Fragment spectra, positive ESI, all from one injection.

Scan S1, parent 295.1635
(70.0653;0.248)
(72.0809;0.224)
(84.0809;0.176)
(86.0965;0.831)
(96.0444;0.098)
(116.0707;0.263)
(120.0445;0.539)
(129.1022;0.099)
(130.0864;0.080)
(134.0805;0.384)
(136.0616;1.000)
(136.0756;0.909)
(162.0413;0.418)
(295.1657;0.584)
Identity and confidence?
The ion is C15H23N2O4+. (p = 1.00). RT 1.7 min.

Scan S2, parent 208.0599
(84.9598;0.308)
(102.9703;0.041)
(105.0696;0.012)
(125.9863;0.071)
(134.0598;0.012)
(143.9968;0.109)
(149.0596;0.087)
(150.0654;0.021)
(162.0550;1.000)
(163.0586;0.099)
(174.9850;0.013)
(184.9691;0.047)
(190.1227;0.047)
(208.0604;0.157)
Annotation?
Mass differences fit CH2O2 to 162.0550. Likely formula C10H9NO4 ([M+H]+, ion C10H10NO4+). This scan alone may not settle the call. (p = 0.91). RT 1.5 min.

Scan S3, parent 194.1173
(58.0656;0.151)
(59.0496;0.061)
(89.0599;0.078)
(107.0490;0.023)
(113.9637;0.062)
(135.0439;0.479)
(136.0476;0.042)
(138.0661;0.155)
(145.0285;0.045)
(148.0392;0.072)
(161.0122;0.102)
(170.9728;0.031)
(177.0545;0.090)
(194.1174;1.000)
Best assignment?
Mass differences fit C3H9N to 135.0439. Likely formula C11H15NO2 ([M+H]+, ion C11H16NO2+). (p = 0.78). RT 1.7 min.

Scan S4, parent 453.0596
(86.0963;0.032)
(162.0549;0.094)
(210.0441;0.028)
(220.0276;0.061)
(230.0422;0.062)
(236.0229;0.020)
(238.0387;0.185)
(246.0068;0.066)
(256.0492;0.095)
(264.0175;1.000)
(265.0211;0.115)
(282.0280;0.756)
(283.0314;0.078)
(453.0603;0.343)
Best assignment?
Formula candidates: C18H17N2O10S+ (score 0.63, explains 100%). If right, neutral C18H16N2O10S, [M+H]+. RT 1.6 min.

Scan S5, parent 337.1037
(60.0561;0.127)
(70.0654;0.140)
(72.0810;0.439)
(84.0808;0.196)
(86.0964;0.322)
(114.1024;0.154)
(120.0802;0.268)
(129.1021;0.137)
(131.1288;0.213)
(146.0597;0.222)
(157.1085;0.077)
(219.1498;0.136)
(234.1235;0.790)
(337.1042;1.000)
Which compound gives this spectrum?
Low-mass fragments fit 131.1288 C5H15N4+, 120.0802 C8H10N+, 114.1024 C5H12N3+, 86.0964 C5H12N+, 84.0808 C5H10N+, 72.0810 C4H10N+, 70.0654 C4H8N+. RT 1.7 min.

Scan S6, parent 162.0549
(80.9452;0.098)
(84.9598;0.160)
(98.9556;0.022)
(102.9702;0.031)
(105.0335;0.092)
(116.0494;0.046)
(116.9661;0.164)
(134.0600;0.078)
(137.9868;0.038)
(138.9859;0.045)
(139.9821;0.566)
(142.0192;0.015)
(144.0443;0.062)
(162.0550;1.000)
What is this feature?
Likely magnesium adduct ion: MgC3H12N3OS+. (p = 0.56). RT 1.7 min.

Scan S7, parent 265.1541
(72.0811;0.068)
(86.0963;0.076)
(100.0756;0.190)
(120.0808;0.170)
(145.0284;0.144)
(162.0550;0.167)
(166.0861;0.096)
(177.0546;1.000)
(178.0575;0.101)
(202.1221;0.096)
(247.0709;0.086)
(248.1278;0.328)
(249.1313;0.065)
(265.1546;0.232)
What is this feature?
Mass differences fit NH3 to 248.1278. [M+H]+ of C14H20N2O3; best candidate, uncertain: 2-(5-aminopentanoylamino)-3-phenylpropanoic acid, NCCCCC(=O)NC(Cc1ccccc1)C(=O)O. (p = 0.55). RT 1.7 min.
Candidates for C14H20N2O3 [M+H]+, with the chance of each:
- 2-(5-aminopentanoylamino)-3-phenylpropanoic acid, NCCCCC(=O)NC(Cc1ccccc1)C(=O)O, p=0.55
- not listed, p=0.45

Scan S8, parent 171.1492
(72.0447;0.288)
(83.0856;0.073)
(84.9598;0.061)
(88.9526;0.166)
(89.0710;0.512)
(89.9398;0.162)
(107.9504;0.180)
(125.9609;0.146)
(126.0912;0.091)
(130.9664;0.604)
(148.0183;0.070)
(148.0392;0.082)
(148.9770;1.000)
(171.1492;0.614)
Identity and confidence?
Best ion formula, uncertain: C9H19N2O+. Some main peaks are unassigned, so the spectrum may be mixed. RT 1.5 min.

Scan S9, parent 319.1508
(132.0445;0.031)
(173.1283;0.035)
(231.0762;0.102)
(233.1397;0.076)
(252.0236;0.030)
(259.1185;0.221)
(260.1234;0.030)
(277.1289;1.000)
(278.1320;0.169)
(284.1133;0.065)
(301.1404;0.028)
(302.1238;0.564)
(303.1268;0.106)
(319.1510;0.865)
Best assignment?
Mass differences fit NH3 to 302.1238. Best ion formula, uncertain: C14H19N6O3+. (p = 0.77). RT 1.6 min.

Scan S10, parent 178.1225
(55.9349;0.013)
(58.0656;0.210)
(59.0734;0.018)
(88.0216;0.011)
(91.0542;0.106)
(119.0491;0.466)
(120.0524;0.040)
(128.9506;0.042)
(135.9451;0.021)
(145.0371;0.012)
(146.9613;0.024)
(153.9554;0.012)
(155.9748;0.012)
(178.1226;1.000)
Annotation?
Mass differences fit C3H9N to 119.0491. [M]+ of C11H16NO, probably trimethyl(phenacyl)azanium, C[N+](C)(C)CC(=O)c1ccccc1. This scan alone may not settle the call. (p = 0.72). RT 1.7 min.
Candidates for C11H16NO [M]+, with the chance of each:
- trimethyl(phenacyl)azanium, C[N+](C)(C)CC(=O)c1ccccc1, p=0.72
- not listed, p=0.28

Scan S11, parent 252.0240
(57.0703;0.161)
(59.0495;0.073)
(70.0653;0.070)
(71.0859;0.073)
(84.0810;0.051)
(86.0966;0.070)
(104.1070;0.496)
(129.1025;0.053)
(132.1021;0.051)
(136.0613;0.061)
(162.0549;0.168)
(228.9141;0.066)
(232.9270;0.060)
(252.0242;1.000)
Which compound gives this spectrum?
Unknown. RT 1.7 min.

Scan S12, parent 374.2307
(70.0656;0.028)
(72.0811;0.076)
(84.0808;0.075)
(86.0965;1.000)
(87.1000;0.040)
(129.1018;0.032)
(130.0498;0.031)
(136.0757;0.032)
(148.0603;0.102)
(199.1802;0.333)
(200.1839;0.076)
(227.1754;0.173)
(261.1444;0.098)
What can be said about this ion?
[M+H]+ of C17H31N3O6; a weak lead is Ile-Ile-Glu, CCC(C)C(N)C(=O)NC(C(=O)NC(CCC(=O)O)C(=O)O)C(C)CC or something close to it. (p = 0.51). RT 1.5 min.
Candidates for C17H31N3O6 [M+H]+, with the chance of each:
- Ile-Ile-Glu, CCC(C)C(N)C(=O)NC(C(=O)NC(CCC(=O)O)C(=O)O)C(C)CC, p=0.17
- Leu-Leu-Glu, CC(C)CC(N)C(=O)NC(CC(C)C)C(=O)NC(CCC(=O)O)C(=O)O, p=0.10
- Ile-Leu-Glu, CCC(C)C(N)C(=O)NC(CC(C)C)C(=O)NC(CCC(=O)O)C(=O)O, p=0.07
- Leu-Ile-Glu, CCC(C)C(NC(=O)C(N)CC(C)C)C(=O)NC(CCC(=O)O)C(=O)O, p=0.05
- not listed, p=0.61

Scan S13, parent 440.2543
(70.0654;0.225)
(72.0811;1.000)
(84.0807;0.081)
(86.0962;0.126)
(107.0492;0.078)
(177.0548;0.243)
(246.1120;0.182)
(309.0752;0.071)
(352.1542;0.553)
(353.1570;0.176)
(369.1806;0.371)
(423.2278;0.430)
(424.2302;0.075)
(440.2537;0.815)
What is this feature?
Mass differences fit NH3 to 423.2278. Low-mass fragments fit 86.0962 C5H12N+, 84.0807 C5H10N+, 72.0811 C4H10N+, 70.0654 C4H8N+. Formula candidates: C25H34N3O4+ (score 0.89, explains 76%); C20H39N3NaO4S+ (score 0.10, explains 79%). RT 1.7 min.

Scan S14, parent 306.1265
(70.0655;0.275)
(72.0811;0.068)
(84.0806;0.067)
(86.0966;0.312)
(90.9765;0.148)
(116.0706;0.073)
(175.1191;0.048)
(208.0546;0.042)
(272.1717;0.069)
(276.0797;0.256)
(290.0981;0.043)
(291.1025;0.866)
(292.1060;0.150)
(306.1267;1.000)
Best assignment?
Low-mass fragments fit 116.0706 C5H10NO2+, 86.0966 C5H12N+, 84.0806 C5H10N+, 72.0811 C4H10N+, 70.0655 C4H8N+. Formula candidates: C15H20N3O2S+ (score 0.67, explains 67%). If right, neutral C15H19N3O2S, [M+H]+. RT 1.5 min.

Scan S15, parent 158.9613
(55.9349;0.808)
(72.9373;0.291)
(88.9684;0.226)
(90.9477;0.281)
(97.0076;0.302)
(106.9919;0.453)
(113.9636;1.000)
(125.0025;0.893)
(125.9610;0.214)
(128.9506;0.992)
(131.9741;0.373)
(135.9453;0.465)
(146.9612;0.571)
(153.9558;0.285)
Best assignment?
Reads as inorganic or metal-containing ion. (p = 0.80). RT 1.7 min.

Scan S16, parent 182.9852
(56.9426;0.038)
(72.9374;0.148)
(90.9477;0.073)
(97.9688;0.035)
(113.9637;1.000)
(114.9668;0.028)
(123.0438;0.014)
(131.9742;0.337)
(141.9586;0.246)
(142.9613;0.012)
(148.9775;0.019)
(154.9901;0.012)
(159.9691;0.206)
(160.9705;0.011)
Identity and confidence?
Reads as inorganic or metal-containing ion. (p = 0.80). RT 1.7 min.

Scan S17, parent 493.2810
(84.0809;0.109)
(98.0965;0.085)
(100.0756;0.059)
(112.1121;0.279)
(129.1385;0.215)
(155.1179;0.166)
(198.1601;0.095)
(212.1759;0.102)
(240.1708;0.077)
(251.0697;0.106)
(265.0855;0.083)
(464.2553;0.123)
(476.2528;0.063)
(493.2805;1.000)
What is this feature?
Mass differences fit NH3 to 476.2528. [M+H]+ of C28H36N4O4; a weak lead is O=C1C2c3cc(ccc3OC2c2ccc(O)cc2)C2CC(O)=NCCCN1CCCCNCCCN2 or something close to it. (p = 0.52). RT 1.4 min.
Candidates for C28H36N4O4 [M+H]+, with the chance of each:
- O=C1C2c3cc(ccc3OC2c2ccc(O)cc2)C2CC(O)=NCCCN1CCCCNCCCN2, p=0.42
- O=C1CC2NCCCNCCCCN(CCCN1)C(=O)C1c3c(cccc32)OC1c1ccc(O)cc1, p=0.13
- O=C1CC2NCCCNCCCCN(CCCN1)C(=O)C=Cc1ccc(O)c(c1)Oc1ccc2cc1, p=0.06
- not listed, p=0.39

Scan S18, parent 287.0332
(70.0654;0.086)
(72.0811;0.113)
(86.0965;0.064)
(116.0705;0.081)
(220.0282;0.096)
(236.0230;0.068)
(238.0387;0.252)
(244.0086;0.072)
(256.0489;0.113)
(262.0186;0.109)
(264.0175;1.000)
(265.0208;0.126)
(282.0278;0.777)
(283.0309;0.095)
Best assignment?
Low-mass fragments fit 86.0965 C5H12N+, 72.0811 C4H10N+, 70.0654 C4H8N+. RT 1.6 min.

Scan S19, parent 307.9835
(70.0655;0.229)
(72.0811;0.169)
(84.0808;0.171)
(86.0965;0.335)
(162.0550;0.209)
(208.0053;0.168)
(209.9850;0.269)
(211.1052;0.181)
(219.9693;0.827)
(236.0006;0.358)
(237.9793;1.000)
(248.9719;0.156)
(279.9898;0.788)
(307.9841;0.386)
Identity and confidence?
Likely iron adduct ion: FeC11H10NO6+. (p = 0.86). RT 1.6 min.

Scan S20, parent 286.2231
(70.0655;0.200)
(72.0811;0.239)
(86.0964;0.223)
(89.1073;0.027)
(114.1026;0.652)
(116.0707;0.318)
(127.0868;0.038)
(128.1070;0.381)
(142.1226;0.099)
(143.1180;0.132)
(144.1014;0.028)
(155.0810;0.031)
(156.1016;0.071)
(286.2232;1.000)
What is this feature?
Fragment formulas: 128.1070 C7H14NO+, 116.0707 C5H10NO2+, 114.1026 C5H12N3+. Best ion formula, uncertain: C13H28N5O2+. (p = 0.66). RT 1.5 min.
Candidates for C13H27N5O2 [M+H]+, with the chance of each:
- CC(=O)NC(CC(C)C)C(=O)NCCCCNC(=N)N (in silico), p=0.16
- not listed, p=0.84

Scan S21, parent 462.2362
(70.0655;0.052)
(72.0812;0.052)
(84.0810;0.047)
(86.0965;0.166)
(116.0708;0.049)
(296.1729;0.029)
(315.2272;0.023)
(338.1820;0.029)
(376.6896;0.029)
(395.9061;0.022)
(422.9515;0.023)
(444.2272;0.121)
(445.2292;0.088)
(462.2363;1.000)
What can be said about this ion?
Mass differences fit H2O to 444.2272. Low-mass fragments fit 116.0708 C5H10NO2+, 86.0965 C5H12N+, 84.0810 C5H10N+, 72.0812 C4H10N+, 70.0655 C4H8N+. RT 1.7 min.

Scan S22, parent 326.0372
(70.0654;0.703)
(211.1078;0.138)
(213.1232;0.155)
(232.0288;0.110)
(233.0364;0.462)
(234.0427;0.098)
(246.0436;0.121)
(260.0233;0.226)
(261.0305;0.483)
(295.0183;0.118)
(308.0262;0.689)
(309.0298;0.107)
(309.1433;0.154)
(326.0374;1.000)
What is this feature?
Mass differences fit H2O to 308.0262. [M+H]+ of C11H11N5O3S2, probably Urothion, CSc1c(C(O)CO)sc2nc3nc(N)[nH]c(=O)c3nc12. (p = 0.73). RT 1.4 min.
Candidates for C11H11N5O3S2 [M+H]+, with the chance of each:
- Urothion, CSc1c(C(O)CO)sc2nc3nc(N)[nH]c(=O)c3nc12, p=0.73
- not listed, p=0.27

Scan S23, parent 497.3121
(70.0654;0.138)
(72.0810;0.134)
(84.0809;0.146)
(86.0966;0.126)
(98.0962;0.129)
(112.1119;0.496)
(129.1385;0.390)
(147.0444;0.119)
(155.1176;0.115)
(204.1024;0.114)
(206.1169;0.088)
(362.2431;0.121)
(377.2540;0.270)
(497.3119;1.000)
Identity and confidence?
Fragments: 377.2540 C20H33N4O3+, 129.1385 C7H17N2+, 112.1119 C7H14N+. Likely formula C28H40N4O4 ([M+H]+, ion C28H41N4O4+). (p = 0.89). RT 1.7 min.
Candidates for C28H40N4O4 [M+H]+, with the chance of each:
- O=C1CC(c2ccc(O)cc2)NCCCNCCCCN(C(=O)CCc2ccc(O)cc2)CCCN1 (in silico), p=0.20
- not listed, p=0.80

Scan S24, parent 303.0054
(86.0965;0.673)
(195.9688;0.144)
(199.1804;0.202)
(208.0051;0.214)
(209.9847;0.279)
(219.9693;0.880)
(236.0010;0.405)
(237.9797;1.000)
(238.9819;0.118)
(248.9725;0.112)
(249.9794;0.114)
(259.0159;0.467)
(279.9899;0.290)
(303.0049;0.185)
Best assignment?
Likely iron adduct ion: FeC12H11N2O4+. (p = 0.75). RT 1.6 min.

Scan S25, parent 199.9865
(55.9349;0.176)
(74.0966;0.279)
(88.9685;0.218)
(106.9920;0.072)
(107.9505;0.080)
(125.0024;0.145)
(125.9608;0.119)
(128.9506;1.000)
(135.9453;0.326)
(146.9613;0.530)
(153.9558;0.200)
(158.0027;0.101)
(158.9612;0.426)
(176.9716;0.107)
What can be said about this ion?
Reads as inorganic or metal-containing ion. (p = 0.80). RT 1.7 min.

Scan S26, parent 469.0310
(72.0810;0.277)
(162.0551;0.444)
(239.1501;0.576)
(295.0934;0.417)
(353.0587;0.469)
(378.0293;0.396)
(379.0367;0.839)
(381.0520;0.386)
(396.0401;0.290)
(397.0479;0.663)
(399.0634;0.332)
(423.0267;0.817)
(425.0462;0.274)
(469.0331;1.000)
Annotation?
Mass differences fit CH2O2 to 423.0267. Low-mass fragments fit 72.0810 C4H10N+. RT 1.6 min.

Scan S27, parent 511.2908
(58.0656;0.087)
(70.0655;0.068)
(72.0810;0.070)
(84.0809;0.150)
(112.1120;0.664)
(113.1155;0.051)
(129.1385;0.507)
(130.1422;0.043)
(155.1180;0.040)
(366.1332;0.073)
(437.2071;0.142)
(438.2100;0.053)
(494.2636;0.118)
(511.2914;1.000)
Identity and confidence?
Mass differences fit NH3 to 494.2636. Likely formula C28H38N4O5 ([M+H]+, ion C28H39N4O5+). This scan alone may not settle the call. (p = 0.72). RT 1.7 min.
Candidates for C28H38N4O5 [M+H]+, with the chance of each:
- NCCCNCCCCNCCCN(C(=O)C=Cc1ccc(O)cc1)C(=O)C=Cc1ccc(O)c(O)c1, p=0.17
- O=C1CC(c2ccc(O)cc2)NCCCNCCCCN(C(=O)C=Cc2ccc(O)c(O)c2)CCCN1 (in silico), p=0.04
- not listed, p=0.79

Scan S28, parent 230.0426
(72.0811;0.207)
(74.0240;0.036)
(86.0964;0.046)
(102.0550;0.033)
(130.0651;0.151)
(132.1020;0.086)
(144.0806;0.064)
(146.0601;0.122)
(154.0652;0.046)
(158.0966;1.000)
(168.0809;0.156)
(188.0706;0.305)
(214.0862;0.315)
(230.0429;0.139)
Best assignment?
Low-mass fragments fit 130.0651 C9H8N+, 72.0811 C4H10N+. RT 1.7 min.

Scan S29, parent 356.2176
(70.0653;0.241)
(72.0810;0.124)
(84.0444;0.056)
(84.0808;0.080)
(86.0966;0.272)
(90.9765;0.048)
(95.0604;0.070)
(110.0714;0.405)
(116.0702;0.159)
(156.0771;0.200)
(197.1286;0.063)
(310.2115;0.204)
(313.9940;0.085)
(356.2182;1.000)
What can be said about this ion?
Mass differences fit CH2O2 to 310.2115. Likely formula C17H29N3O5 ([M+H]+, ion C17H30N3O5+). This scan alone may not settle the call. (p = 0.79). RT 1.7 min.

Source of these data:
Source: Mus musculus
MS platform: Q Exactive
Preparation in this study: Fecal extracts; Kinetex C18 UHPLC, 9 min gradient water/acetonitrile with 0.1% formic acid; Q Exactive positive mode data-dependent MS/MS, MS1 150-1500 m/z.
Method: C18 UHPLC, Q Exactive, positive mode
Material: feces
Strain: C57BL/6N
Title: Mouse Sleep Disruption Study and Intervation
